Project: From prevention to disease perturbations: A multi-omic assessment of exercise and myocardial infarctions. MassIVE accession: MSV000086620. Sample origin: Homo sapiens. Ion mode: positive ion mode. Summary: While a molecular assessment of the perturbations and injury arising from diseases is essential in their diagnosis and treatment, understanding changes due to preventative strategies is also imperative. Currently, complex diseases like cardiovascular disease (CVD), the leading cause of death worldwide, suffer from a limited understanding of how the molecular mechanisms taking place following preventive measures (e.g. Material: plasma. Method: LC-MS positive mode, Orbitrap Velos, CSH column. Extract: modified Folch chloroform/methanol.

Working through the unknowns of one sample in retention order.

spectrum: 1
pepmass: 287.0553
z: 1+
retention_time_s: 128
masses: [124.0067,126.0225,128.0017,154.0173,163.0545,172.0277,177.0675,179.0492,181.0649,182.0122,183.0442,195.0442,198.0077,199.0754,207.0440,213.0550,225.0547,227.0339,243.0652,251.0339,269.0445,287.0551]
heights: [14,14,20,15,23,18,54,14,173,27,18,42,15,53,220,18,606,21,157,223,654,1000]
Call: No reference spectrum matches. Ranked ion formulas (unconfirmed): C13H13ClN2NaO2+, score 0.08. Precursor loses H2O to 269.0445, 2 H2O to 251.0339, CO2 to 243.0652.

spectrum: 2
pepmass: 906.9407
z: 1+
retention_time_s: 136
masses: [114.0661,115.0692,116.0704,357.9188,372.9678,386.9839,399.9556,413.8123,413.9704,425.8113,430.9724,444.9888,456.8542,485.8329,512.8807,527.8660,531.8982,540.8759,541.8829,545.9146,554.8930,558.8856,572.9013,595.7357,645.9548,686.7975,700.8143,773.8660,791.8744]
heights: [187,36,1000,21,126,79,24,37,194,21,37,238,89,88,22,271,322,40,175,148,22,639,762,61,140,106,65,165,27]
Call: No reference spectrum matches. No confident formula. Fragments with one fitting formula: 116.0704 C5H10NO2+, 114.0661 C4H8N3O+.

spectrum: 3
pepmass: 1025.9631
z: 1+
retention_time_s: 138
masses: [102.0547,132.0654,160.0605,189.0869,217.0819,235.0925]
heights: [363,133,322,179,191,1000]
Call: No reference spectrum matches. No confident formula. Fragments with one fitting formula: 160.0605 C6H10NO4+, 132.0654 C5H10NO3+, 102.0547 C4H8NO2+.
